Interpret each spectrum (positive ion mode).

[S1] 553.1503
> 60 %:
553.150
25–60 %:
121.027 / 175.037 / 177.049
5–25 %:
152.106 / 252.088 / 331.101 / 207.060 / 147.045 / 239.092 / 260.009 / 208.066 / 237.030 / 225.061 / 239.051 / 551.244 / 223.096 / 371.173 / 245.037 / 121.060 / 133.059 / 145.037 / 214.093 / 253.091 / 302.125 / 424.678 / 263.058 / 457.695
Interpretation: Best ion formula, uncertain: C23H30NaO14+. A better scan would help confirm this. tR 107 s.
Annotated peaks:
  m/z 121.027 C7H5O2+
  m/z 121.060 C6H10NaO+
  m/z 175.037 C10H7O3+
  m/z 177.049 C8H10NaO3+
  m/z 207.060 C9H12NaO4+
  m/z 223.096 C12H15O4+
  m/z 253.091 C9H17O8+
  m/z 263.058 C6H15O11+
  m/z 331.101 C14H19O9+
  m/z 553.150 C23H30NaO14+ (precursor)
Candidates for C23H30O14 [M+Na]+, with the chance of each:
  COc1c(O)c(OC2OC(COC3OC(C)C(O)C(O)C3O)C(O)C(O)C2O)cc2oc(C)cc(=O)c12 (0.08)
  2-methylchromone glycoside 1, COc1c(OC2OC(COC3OC(C)C(O)C(O)C3O)C(O)C(O)C2O)cc2oc(C)cc(=O)c2c1O (0.05)
  COc1cc2ccc(=O)oc2c(OC2OC(COC3OC(C)C(O)C(O)C3O)C(O)C(O)C2O)c1OC (0.03)
  something else (0.84)

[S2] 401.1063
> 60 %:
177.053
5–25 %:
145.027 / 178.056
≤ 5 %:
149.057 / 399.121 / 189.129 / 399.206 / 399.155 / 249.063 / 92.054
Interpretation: Best ion formula, uncertain: C17H21O11+. A better scan would help confirm this. tR 111 s.
Annotated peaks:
  m/z 145.027 C9H5O2+
  m/z 149.057 C9H9O2+
  m/z 177.053 C10H9O3+

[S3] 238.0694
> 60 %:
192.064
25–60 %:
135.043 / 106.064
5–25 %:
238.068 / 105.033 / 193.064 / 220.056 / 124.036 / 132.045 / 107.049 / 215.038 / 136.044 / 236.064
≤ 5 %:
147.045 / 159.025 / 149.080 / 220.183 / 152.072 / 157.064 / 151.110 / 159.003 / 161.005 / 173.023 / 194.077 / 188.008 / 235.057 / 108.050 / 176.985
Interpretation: [M+H]+ of C11H11NO5; best candidate, uncertain: 3-[[carboxy(phenyl)methyl]amino]-3-oxopropanoic acid, O=C(O)CC(=O)NC(C(=O)O)c1ccccc1. tR 99 s.
Annotated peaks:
  m/z 105.033 C7H5O+ loss of C4H7NO4
  m/z 106.064 C7H8N+ loss of C4H4O5
  m/z 107.049 C7H7O+ loss of C4H5NO4
  m/z 135.043 C8H7O2+ loss of C3H5NO3
  m/z 192.064 C10H10NO3+ loss of CH2O2
  m/z 238.068 C11H12NO5+ (precursor)
Candidates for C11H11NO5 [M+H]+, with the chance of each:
  3-[[carboxy(phenyl)methyl]amino]-3-oxopropanoic acid, O=C(O)CC(=O)NC(C(=O)O)c1ccccc1 (0.69)
  something else (0.31)

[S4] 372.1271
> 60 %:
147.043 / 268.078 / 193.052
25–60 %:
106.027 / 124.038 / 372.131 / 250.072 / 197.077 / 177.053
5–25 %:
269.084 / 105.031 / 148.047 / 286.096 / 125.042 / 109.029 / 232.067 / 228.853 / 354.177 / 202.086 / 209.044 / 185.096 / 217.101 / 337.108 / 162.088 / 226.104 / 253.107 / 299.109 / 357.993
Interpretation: C16H22NO9+; most likely C16H21NO9 as [M+H]+. No structure assigned. A better scan would help confirm this. tR 105 s.
Annotated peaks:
  m/z 105.031 C7H5O+
  m/z 106.027 C6H4NO+
  m/z 109.029 C6H5O2+
  m/z 124.038 C6H6NO2+
  m/z 147.043 C9H7O2+
  m/z 177.053 C10H9O3+ loss of C6H13NO6
  m/z 185.096 C13H13O+ loss of C3H9NO8
  m/z 202.086 C12H12NO2+ loss of C4H10O7
  m/z 226.104 C11H16NO4+ loss of C5H6O5
  m/z 253.107 C13H17O5+ loss of C3H5NO4
  m/z 268.078 C12H14NO6+ loss of C4H8O3
  m/z 269.084 C9H17O9+ loss of C7H5N
  m/z 299.109 C14H19O7+ loss of C2H3NO2
Candidates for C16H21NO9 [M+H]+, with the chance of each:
  CC(C)(OC1OC(COC(=O)c2cccnc2)C(O)C(O)C1O)C(=O)O (in silico) (0.12)
  something else (0.88)

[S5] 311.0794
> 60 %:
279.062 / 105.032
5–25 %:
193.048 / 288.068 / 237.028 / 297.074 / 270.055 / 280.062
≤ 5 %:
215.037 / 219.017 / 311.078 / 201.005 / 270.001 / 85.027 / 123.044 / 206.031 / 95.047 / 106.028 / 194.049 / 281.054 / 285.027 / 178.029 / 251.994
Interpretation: Likely metal adduct ion. tR 105 s.

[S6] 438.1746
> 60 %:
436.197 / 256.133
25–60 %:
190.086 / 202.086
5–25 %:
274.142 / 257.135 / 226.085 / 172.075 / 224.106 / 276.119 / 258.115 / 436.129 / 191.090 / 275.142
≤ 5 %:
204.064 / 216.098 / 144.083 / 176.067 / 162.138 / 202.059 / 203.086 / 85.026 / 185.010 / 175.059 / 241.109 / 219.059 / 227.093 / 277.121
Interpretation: Best ion formula, uncertain: C21H28NO9+. tR 103 s.
Annotated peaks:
  m/z 172.075 C11H10NO+
  m/z 190.086 C11H12NO2+
  m/z 202.086 C12H12NO2+
  m/z 204.064 C11H10NO3+
  m/z 224.106 C15H14NO+
  m/z 226.085 C14H12NO2+
  m/z 256.133 C16H18NO2+ loss of C5H10O7
  m/z 258.115 C8H20NO8+ loss of C13H8O
  m/z 274.142 C16H20NO3+ loss of C5H8O6
  m/z 275.142 C20H19O+ loss of CH9NO8
  m/z 276.119 C15H18NO4+ loss of C6H10O5

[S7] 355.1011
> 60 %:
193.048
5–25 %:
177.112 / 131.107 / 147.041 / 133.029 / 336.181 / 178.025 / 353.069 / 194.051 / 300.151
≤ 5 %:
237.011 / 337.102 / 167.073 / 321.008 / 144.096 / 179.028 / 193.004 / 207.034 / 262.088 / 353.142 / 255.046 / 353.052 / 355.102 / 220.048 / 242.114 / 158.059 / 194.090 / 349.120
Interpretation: Best ion formula, uncertain: C16H19O9+. A better scan would help confirm this. tR 105 s.
Annotated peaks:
  m/z 133.029 C8H5O2+
  m/z 147.041 C9H7O2+
  m/z 193.048 C10H9O4+ loss of C6H10O5
  m/z 355.102 C16H19O9+ (precursor)

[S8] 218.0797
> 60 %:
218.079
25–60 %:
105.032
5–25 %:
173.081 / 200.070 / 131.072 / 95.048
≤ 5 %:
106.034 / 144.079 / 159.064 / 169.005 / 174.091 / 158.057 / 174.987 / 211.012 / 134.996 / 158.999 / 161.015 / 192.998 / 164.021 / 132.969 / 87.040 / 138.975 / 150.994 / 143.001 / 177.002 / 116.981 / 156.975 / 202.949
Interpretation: [M+H]+ of C12H11NO3; best candidate, uncertain: 2-(1-methyl-4-oxoquinolin-2-yl)acetic acid, Cn1c(CC(=O)O)cc(=O)c2ccccc21. tR 99 s.
Annotated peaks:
  m/z 95.048 C6H7O+ loss of C6H5NO2
  m/z 105.032 C7H5O+ loss of C5H7NO2
  m/z 144.079 C10H10N+ loss of C2H2O3
  m/z 174.091 C11H12NO+ loss of CO2
  m/z 200.070 C12H10NO2+ loss of H2O
  m/z 218.079 C12H12NO3+ (precursor)
Candidates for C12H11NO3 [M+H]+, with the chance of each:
  2-(1-methyl-4-oxoquinolin-2-yl)acetic acid, Cn1c(CC(=O)O)cc(=O)c2ccccc21 (0.55)
  2-(1-methyl-2-oxoquinolin-4-yl)acetic acid, Cn1c(=O)cc(CC(=O)O)c2ccccc21 (0.06)
  something else (0.39)

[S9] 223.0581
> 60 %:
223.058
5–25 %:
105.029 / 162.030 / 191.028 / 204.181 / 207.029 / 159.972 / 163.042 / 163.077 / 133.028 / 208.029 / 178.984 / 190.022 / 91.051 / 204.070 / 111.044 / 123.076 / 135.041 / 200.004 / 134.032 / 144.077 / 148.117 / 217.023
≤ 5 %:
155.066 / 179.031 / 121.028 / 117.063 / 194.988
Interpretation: Ion formula C11H11O5+; adduct and structure open. A better scan would help confirm this. tR 107 s.

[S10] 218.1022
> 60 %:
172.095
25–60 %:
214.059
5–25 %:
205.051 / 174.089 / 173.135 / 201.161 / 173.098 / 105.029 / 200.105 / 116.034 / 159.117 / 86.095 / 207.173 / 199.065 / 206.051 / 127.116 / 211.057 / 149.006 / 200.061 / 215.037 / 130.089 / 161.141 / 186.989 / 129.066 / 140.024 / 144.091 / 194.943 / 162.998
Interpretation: Best ion formula, uncertain: C9H16NO5+. tR 110 s.

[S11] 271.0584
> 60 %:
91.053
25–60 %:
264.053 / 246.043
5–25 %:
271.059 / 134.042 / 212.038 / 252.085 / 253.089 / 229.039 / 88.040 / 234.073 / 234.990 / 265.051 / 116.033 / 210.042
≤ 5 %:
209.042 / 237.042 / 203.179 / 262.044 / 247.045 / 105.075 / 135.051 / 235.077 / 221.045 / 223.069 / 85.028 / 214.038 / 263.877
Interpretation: Best ion formula, uncertain: C13H12NaO5+. This ion alone may not settle the call. Some main peaks are unassigned, so the spectrum may be mixed. tR 108 s.

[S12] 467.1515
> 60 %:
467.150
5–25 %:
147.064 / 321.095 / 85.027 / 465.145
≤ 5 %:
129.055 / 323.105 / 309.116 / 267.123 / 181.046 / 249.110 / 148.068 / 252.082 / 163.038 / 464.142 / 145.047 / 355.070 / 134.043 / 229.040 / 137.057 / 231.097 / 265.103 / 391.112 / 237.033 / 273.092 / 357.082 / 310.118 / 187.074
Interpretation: Best ion formula, uncertain: C20H28NaO11+. tR 107 s.
Annotated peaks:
  m/z 85.027 C4H5O2+
  m/z 129.055 C6H9O3+
  m/z 145.047 C6H9O4+
  m/z 147.064 C6H11O4+
  m/z 163.038 C9H7O3+
  m/z 181.046 C7H10NaO4+
  m/z 187.074 C12H11O2+
  m/z 231.097 C12H16NaO3+
  m/z 249.110 C14H17O4+
  m/z 309.116 C12H21O9+ loss of C8H7NaO2
  m/z 321.095 C16H17O7+ loss of C4H11NaO4
  m/z 323.105 C14H20NaO7+ loss of C6H8O4
  m/z 467.150 C20H28NaO11+ (precursor)

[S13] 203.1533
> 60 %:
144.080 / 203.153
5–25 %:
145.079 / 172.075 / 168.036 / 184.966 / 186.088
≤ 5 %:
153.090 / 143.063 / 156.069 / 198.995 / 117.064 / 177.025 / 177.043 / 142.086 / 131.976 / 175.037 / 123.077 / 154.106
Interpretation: C13H19N2+; most likely C13H18N2 as [M+H]+. No structure assigned. A better scan would help confirm this. tR 102 s.
Annotated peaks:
  m/z 144.080 C10H10N+ loss of C3H9N
  m/z 203.153 C13H19N2+ (precursor)

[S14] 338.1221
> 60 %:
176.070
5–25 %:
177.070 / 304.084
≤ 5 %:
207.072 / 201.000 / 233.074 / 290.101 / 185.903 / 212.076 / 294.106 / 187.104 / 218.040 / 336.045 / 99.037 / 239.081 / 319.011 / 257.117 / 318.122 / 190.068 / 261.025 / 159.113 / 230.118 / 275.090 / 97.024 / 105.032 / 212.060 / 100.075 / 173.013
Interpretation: C16H20NO7+; most likely C16H19NO7 as [M+H]+. No structure assigned. A better scan would help confirm this. tR 110 s.
Annotated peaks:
  m/z 176.070 C10H10NO2+ loss of C6H10O5
  m/z 201.000 C7H5O7+ loss of C9H15N
Candidates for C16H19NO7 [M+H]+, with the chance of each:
  Cn1c(=O)cc(OC2OC(CO)C(O)C(O)C2O)c2ccccc21 (in silico) (0.11)
  something else (0.89)

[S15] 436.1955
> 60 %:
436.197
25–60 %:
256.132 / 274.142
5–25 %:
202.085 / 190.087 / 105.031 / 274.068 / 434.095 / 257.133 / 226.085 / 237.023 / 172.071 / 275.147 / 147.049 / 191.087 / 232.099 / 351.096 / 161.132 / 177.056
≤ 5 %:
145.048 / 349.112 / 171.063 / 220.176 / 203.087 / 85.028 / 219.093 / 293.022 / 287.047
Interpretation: Best ion formula, uncertain: C22H30NO8+. tR 104 s.
Annotated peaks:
  m/z 85.028 C4H5O2+
  m/z 105.031 C7H5O+
  m/z 145.048 C6H9O4+
  m/z 161.132 C12H17+
  m/z 171.063 C8H11O4+
  m/z 202.085 C12H12NO2+
  m/z 226.085 C14H12NO2+
  m/z 256.132 C16H18NO2+ loss of C6H12O6
  m/z 274.068 C14H12NO5+ loss of C8H18O3
  m/z 274.142 C16H20NO3+ loss of C6H10O5
  m/z 436.197 C22H30NO8+ (precursor)

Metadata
Species: Citrus sinensis
Acquired on: maXis 4G
Preparation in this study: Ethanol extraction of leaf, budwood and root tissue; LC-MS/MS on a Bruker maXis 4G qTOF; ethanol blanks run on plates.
This injection: genotype: rootstock Cleopatra Mandarin; material: Budwood; strain: Temple scion; disease rating: 3.5; extract: ethanol; setting: orchard grove
Study: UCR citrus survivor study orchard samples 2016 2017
